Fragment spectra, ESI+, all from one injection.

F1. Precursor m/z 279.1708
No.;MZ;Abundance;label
1;86.097;100;C5H12N+
2;109.065;3;
3;120.081;13;C8H10N+
4;149.023;3;
5;166.086;13;C9H12NO2+
6;173.096;3;
7;219.137;3;
8;247.130;3;
9;261.118;3;
10;279.167;13;
Result: [M+H]+ of C15H22N2O3; a weak lead is H-Leu-Phe-OH, CC(C)CC(N)C(=O)NC(Cc1ccccc1)C(=O)O or something close to it. Class: Carboxylic acids and derivatives. Estimated probability 0.57. tR 4.4 min.
Ranked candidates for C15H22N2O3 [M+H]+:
- H-Leu-Phe-OH, CC(C)CC(N)C(=O)NC(Cc1ccccc1)C(=O)O, p=0.26
- H-Ile-Phe, CCC(C)C(N)C(=O)NC(Cc1ccccc1)C(=O)O, p=0.07
- other, p=0.67

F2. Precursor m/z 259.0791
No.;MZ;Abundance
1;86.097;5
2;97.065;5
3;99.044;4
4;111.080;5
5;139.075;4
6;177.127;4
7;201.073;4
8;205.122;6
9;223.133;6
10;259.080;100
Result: Small ions: 99.044 C5H7O2+, 97.065 C6H9O+. tR 3.0 min.

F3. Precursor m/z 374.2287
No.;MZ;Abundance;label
1;86.097;100;C5H12N+
2;148.061;10;C5H10NO4+
3;199.181;58;C11H23N2O+
4;227.176;19;C12H23N2O2+
5;261.144;9;C11H21N2O5+
6;293.102;4;
7;311.113;4;
8;321.097;5;
9;339.107;6;
10;357.117;3;
Result: [M+H]+ of C17H31N3O6; a weak lead is Ile-Leu-Glu, CCC(C)C(N)C(=O)NC(CC(C)C)C(=O)NC(CCC(=O)O)C(=O)O or something close to it. Estimated probability 0.50. tR 3.0 min.
Ranked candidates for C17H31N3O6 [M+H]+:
- Ile-Ile-Glu, CCC(C)C(N)C(=O)NC(C(=O)NC(CCC(=O)O)C(=O)O)C(C)CC, p=0.06
- Leu-Leu-Glu, CC(C)CC(N)C(=O)NC(CC(C)C)C(=O)NC(CCC(=O)O)C(=O)O, p=0.06
- Ile-Leu-Glu, CCC(C)C(N)C(=O)NC(CC(C)C)C(=O)NC(CCC(=O)O)C(=O)O, p=0.05
- other, p=0.83

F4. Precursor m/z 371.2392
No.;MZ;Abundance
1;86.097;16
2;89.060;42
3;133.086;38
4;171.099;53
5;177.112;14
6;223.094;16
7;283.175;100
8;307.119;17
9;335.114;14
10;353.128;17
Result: Small ions: 89.060 C4H9O2+, 86.097 C5H12N+. Often a marker: 89.060 (polyethylene glycol unit), 86.097 (leucine or isoleucine immonium); isomers are possible. tR 3.3 min.

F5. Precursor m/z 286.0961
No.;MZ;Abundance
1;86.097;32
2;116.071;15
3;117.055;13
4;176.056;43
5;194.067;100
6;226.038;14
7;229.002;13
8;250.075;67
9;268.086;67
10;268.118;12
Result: Precursor loses H2O to 268.086, 2 H2O to 250.075. Small ions: 117.055 C5H9O3+, 116.071 C5H10NO2+, 86.097 C5H12N+. Often a marker: 86.097 (leucine or isoleucine immonium); isomers are possible. tR 3.4 min.

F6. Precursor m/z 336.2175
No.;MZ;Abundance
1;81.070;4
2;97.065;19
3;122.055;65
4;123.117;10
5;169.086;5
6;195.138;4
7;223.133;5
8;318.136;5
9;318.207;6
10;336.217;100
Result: Small ions: 169.086 C9H13O3+, 123.117 C9H15+, 97.065 C6H9O+, 81.070 C6H9+. tR 4.4 min.

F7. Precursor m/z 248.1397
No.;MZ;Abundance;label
1;153.091;11;C9H13O2+
2;159.092;26;C10H11N2+
3;160.076;100;C10H10NO+
4;177.103;52;C10H13N2O+
5;186.113;8;
6;201.102;9;C12H13N2O+
7;213.113;6;
8;219.113;14;C12H15N2O2+
9;230.130;7;C13H16N3O+
10;248.139;51;C13H18N3O2+ (precursor)
Result: [M+H]+ of C13H17N3O2; a weak lead is 3-amino-N-[2-(5-hydroxy-1H-indol-3-yl)ethyl]propanamide, NCCC(=O)NCCc1c[nH]c2ccc(O)cc12 or something close to it. Estimated probability 0.51. tR 2.9 min.
Ranked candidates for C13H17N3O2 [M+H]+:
- 3-amino-N-[2-(5-hydroxy-1H-indol-3-yl)ethyl]propanamide, NCCC(=O)NCCc1c[nH]c2ccc(O)cc12, p=0.33
- other, p=0.67

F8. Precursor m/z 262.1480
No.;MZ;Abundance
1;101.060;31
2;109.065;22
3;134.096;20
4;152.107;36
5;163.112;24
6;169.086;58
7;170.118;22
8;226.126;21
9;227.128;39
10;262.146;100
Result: Precursor loses 2 H2O to 226.126. Small ions: 170.118 C9H16NO2+, 101.060 C5H9O2+. tR 3.4 min.

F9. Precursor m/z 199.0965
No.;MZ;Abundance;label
1;93.070;29;C7H9+
2;95.049;71;C6H7O+
3;111.081;32;C7H11O+
4;114.091;46;
5;123.080;40;
6;135.080;52;C9H11O+
7;139.075;39;C8H11O2+
8;153.091;32;C9H13O2+
9;163.075;46;C10H11O2+
10;181.086;100;C10H13O3+
Result: C10H15O4+; most likely C10H14O4 as [M+H]+. No structure assigned. Estimated probability 0.84. tR 3.9 min.

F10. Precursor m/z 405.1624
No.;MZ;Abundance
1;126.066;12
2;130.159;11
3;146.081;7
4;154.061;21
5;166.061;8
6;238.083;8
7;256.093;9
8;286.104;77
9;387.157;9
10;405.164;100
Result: Small ions: 154.061 C6H8N3O2+, 146.081 C6H12NO3+, 130.159 C8H20N+, 126.066 C5H8N3O+. Ranked ion formulas (unconfirmed): C15H25N4O9+ 0.46. tR 3.1 min.

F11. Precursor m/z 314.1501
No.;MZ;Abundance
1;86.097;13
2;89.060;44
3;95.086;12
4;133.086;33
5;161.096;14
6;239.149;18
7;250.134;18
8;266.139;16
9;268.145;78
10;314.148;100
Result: Precursor loses CH2O2 to 268.145, CH2O2 + H2O to 250.134. Small ions: 95.086 C7H11+, 89.060 C4H9O2+, 86.097 C5H12N+. Often a marker: 89.060 (polyethylene glycol unit), 86.097 (leucine or isoleucine immonium); isomers are possible. tR 3.4 min.

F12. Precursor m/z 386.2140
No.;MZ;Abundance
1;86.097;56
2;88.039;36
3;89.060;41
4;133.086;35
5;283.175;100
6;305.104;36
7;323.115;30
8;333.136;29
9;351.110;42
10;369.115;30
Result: Small ions: 89.060 C4H9O2+, 88.039 C3H6NO2+, 86.097 C5H12N+. Often a marker: 89.060 (polyethylene glycol unit), 86.097 (leucine or isoleucine immonium); isomers are possible. tR 3.6 min.

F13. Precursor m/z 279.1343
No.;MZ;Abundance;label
1;123.081;3;
2;146.084;3;
3;147.092;100;C9H11N2+
4;175.123;3;
5;188.094;5;
6;203.118;22;C12H15N2O+
7;233.130;3;
8;247.108;46;C13H15N2O3+
9;261.124;5;C14H17N2O3+
10;279.134;25;C14H19N2O4+ (precursor)
Result: Tentatively alpha-ribazole, Cc1cc2ncn(C3OC(CO)C(O)C3O)c2cc1C (C14H18N2O4, [M+H]+). Class: Nucleoside and nucleotide analogues. Estimated probability 0.70. tR 3.3 min.
Ranked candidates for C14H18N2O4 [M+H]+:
- alpha-ribazole, Cc1cc2ncn(C3OC(CO)C(O)C3O)c2cc1C, p=0.70
- other, p=0.30

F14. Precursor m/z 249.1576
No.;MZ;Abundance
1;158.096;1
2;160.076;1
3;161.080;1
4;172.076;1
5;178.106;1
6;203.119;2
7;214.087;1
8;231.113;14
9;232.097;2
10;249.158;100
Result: Ion formula C12H22N2NaO2+; adduct and structure open. This ion alone may not settle the call. tR 2.9 min.

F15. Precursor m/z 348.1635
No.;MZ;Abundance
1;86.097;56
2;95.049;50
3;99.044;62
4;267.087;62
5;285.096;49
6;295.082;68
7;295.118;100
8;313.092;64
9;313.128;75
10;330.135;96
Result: Ion formula C13H27NNaO8+; adduct and structure open. This ion alone may not settle the call. tR 3.3 min.

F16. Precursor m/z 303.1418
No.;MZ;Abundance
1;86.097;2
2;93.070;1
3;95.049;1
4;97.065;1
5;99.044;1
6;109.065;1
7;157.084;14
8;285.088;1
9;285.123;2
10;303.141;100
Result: Precursor loses C6H10O4 to 157.084. Small ions: 109.065 C7H9O+, 99.044 C5H7O2+, 97.065 C6H9O+, 95.049 C6H7O+, 93.070 C7H9+, 86.097 C5H12N+. Often a marker: 86.097 (leucine or isoleucine immonium); isomers are possible. tR 3.0 min.

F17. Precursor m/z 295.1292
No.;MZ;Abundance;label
1;84.045;20;C4H6NO+
2;120.081;100;C8H10N+ phenylalanine immonium
3;130.050;8;C5H8NO3+ (*C(=O)CCC(N)C(=O)O)
4;136.076;16;C8H10NO+
5;150.078;67;
6;166.086;55;C9H12NO2+ (*NC(Cc1ccccc1)C(=O)O)
7;186.091;10;C12H12NO+
8;232.097;9;C13H14NO3+
9;278.103;8;C14H16NO5+
10;295.127;14;C14H19N2O5+ (precursor)
Result: [M+H]+ of C14H18N2O5, probably Glutamylphenylalanine, NC(CCC(=O)NC(Cc1ccccc1)C(=O)O)C(=O)O. Estimated probability 0.78. tR 3.1 min.
Ranked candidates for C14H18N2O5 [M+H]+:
- Glutamylphenylalanine, NC(CCC(=O)NC(Cc1ccccc1)C(=O)O)C(=O)O, p=0.78
- other, p=0.22

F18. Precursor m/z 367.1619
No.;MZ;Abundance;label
1;99.044;3;
2;162.103;7;C9H12N3+
3;188.082;25;C10H10N3O+
4;278.150;9;C14H20N3O3+
5;291.171;1;
6;303.124;1;
7;304.129;2;
8;322.140;100;C15H20N3O5+
9;349.133;2;
10;367.162;60;C16H23N4O6+ (precursor)
Result: Tentative composition C16H23N4O6+. Estimated probability 0.76. tR 4.3 min.

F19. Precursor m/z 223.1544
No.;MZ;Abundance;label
1;89.060;100;C4H9O2+
2;117.091;82;C6H13O2+
3;133.086;28;
4;135.081;11;C9H11O+
5;163.075;11;
6;163.112;11;
7;177.090;12;
8;205.059;42;
9;205.083;20;
10;205.121;10;
Result: Tentatively 3,6,9,12-Tetraoxatetradecan-1-ol, CCOCCOCCOCCOCCO (C10H22O5, [M+H]+). Class: Organooxygen compounds. Estimated probability 0.55. tR 3.6 min.
Ranked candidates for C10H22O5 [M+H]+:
- 3,6,9,12-Tetraoxatetradecan-1-ol, CCOCCOCCOCCOCCO, p=0.55
- other, p=0.45

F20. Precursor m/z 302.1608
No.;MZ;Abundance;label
1;99.044;26;C5H7O2+
2;120.081;44;
3;215.118;100;
4;221.117;27;C13H17O3+
5;231.138;37;
6;243.113;34;
7;249.112;55;C14H17O4+
8;249.149;40;
9;267.123;89;C14H19O5+
10;285.133;29;C14H21O6+
Result: Tentative composition C14H24NO6+. A better scan would help confirm this. Estimated probability 0.54. tR 3.9 min.

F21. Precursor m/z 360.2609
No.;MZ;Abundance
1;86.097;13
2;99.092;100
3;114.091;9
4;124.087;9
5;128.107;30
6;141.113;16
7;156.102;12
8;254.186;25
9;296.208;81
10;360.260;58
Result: Ranked ion formulas (unconfirmed): C16H34N5O4+ 0.70. Top candidate: [M+H]+ of C16H33N5O4. If C16H34N5O4+: fragment formulas: 296.208 C14H26N5O2+, 254.186 C13H24N3O2+, 156.102 C8H14NO2+, 141.113 C6H13N4+, 128.107 C7H14NO+, 124.087 C6H10N3+, 114.091 C6H12NO+, 99.092 C5H11N2+, 86.097 C5H12N+. tR 4.0 min.

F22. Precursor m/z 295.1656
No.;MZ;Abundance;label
1;86.097;100;C5H12N+
2;136.076;10;C8H10NO+
3;165.055;8;C9H9O3+
4;182.081;15;C9H12NO3+
5;231.113;2;
6;249.122;4;C13H17N2O3+
7;277.118;15;
8;277.155;5;C15H21N2O3+
9;278.103;3;
10;295.169;45;C15H23N2O4+ (precursor)
Result: [M+H]+ of C15H22N2O4; a weak lead is H-Leu-Tyr-OH, CC(C)CC(N)C(=O)NC(Cc1ccc(O)cc1)C(=O)O or something close to it. Estimated probability 0.53. tR 2.9 min.
Ranked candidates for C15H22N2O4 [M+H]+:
- H-Leu-Tyr-OH, CC(C)CC(N)C(=O)NC(Cc1ccc(O)cc1)C(=O)O, p=0.53
- Ile-Tyr, CCC(C)C(N)C(=O)NC(Cc1ccc(O)cc1)C(=O)O, p=0.11
- other, p=0.36

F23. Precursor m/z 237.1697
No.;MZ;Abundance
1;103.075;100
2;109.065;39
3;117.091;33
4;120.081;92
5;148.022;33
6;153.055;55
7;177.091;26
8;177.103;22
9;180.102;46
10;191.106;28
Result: Small ions: 120.081 C8H10N+, 117.091 C6H13O2+, 103.075 C5H11O2+. Often a marker: 120.081 (phenylalanine immonium); isomers are possible. tR 3.9 min.

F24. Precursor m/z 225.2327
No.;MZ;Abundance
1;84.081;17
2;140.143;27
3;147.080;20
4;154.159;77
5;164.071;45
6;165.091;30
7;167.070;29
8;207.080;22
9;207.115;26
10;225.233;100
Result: Tentative composition C14H29N2+. This spectrum alone may not be enough to confirm it. tR 3.3 min.

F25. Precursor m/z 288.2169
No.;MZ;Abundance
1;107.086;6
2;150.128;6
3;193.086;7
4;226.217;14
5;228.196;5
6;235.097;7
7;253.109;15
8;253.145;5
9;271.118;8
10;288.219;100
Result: Precursor loses C2H4O2 to 228.196. tR 4.1 min.

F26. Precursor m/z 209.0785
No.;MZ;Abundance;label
1;95.049;17;C6H7O+
2;99.044;24;C5H7O2+
3;99.080;20;C6H11O+
4;107.086;21;C8H11+
5;109.065;32;C7H9O+
6;131.086;16;
7;149.096;41;
8;151.075;79;C9H11O2+
9;191.106;18;
10;209.079;100;C9H14NaO4+ (precursor)
Result: C9H14NaO4+; most likely C9H14O4 as [M+Na]+. No structure assigned. This ion alone may not settle the call. Estimated probability 0.84. tR 4.0 min.

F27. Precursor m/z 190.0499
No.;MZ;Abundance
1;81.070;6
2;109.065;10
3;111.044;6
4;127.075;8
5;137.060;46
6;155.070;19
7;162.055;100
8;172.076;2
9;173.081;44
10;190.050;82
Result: Tentatively Kynurenic acid, O=C(O)c1cc(=O)c2ccccc2[nH]1 (C10H7NO3, [M+H]+). tR 3.0 min.

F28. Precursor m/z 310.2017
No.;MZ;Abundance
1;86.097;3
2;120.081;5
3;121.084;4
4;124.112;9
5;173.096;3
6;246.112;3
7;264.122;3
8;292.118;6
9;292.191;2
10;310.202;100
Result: Ion formula C17H28NO4+; adduct and structure open. A better scan would help confirm this. tR 3.0 min.

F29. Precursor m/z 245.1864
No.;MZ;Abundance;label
1;81.070;6;C6H9+
2;86.097;100;C5H12N+
3;101.060;17;C5H9O2+
4;109.065;32;C7H9O+
5;111.044;5;C6H7O2+
6;121.101;7;
7;123.081;16;
8;149.096;5;C10H13O+
9;167.107;4;C10H15O2+
10;169.086;37;
Result: [M+H]+ of C12H24N2O3; a weak lead is Leucylleucine, CC(C)CC(N)C(=O)NC(CC(C)C)C(=O)O or something close to it. Estimated probability 0.65. tR 3.6 min.

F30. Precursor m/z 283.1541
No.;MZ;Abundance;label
1;95.049;100;C6H7O+
2;99.044;33;C5H7O2+
3;109.065;20;C7H9O+
4;123.080;9;
5;153.091;40;C9H13O2+
6;165.091;9;C10H13O2+
7;205.122;10;C13H17O2+
8;207.102;10;C12H15O3+
9;247.133;12;C15H19O3+
10;265.139;20;
Result: C15H23O5+; most likely C15H22O5 as [M+H]+. No structure assigned. Estimated probability 0.76. tR 4.3 min.
Ranked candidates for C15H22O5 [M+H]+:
- artemisinin, CC1CCC2C(C)C(=O)OC3OC4(C)CCC1C32OO4, p=0.29
- CCC1C(=O)OC2OC3(C)CCC4CCCC1C42OO3, p=0.07
- CC1COC2OC3(C)CCC4C(C)C(=O)CC1C24OO3, p=0.06
- CC1CCC2CC(=O)OC3(C)OC4(C)CCC1C23OO4, p=0.06
- CC12CC3OC4CCC(=O)OC4CC3OC1CCCO2, p=0.05
- other, p=0.47

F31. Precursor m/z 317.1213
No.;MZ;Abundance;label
1;93.070;7;C7H9+
2;95.049;5;C6H7O+
3;107.086;5;C8H11+
4;121.101;6;
5;133.101;5;
6;151.112;5;C10H15O+
7;171.099;8;C7H16NaO3+
8;285.094;7;C11H18NaO7+
9;299.132;9;
10;317.120;100;C12H22NaO8+ (precursor)
Result: C12H22NaO8+; most likely C12H22O8 as [M+Na]+. No structure assigned. This ion alone may not settle the call. Estimated probability 0.85. tR 4.0 min.

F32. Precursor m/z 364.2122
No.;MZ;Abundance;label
1;83.049;2;C5H7O+
2;86.097;2;C5H12N+
3;124.112;4;C8H14N+
4;314.175;2;C19H24NO3+
5;320.222;3;C19H30NO3+
6;332.186;24;C19H26NO4+
7;346.130;2;
8;346.168;2;
9;346.206;2;
10;364.214;100;C20H30NO5+ (precursor)
Result: C20H30NO5+; most likely C20H29NO5 as [M+H]+. No structure assigned. Estimated probability 0.81. tR 3.5 min.

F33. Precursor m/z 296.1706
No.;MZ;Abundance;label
1;87.044;35;C4H7O2+
2;89.060;47;C4H9O2+
3;103.039;100;C4H7O3+
4;131.070;31;C6H11O3+
5;133.086;19;
6;147.065;13;C6H11O4+
7;162.103;61;
8;175.097;14;C8H15O4+
9;177.112;15;C8H17O4+
10;279.144;26;C12H23O7+
Result: Tentatively 1,4,7,10,13,16-hexaoxacyclooctadecan-2-one, O=C1COCCOCCOCCOCCOCCO1 (C12H22O7, [M+NH4]+). Estimated probability 0.65. tR 3.7 min.
Ranked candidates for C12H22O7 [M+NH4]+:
- 1,4,7,10,13,16-hexaoxacyclooctadecan-2-one, O=C1COCCOCCOCCOCCOCCO1, p=0.65
- other, p=0.35

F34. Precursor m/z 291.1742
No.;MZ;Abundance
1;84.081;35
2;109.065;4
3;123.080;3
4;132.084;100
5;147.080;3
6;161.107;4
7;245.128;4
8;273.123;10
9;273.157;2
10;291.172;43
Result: Small ions: 84.081 C5H10N+. Often a marker: 84.081 (lysine or pipecolate immonium); isomers are possible. Ranked ion formulas (unconfirmed): C13H27N2O3S+ 0.50. tR 3.7 min.

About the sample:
Source given for the study: environmental samples
Acquired on: Q Exactive
Study design: Non-targeted metabolomics of dissolved organic matter extracted from seawater of a Patagonian fjord. Samples were taken at several stations and depths.
Preparation in this study: DOM solid-phase extracted on PPL cartridges, eluted with methanol; LC-MS on Q Exactive.
This injection: setting: water depth 2 m; extract: PPL solid-phase extraction, methanol; material: seawater dissolved organic matter (PPL extract)
Study: DOM - Patagonia Fjord
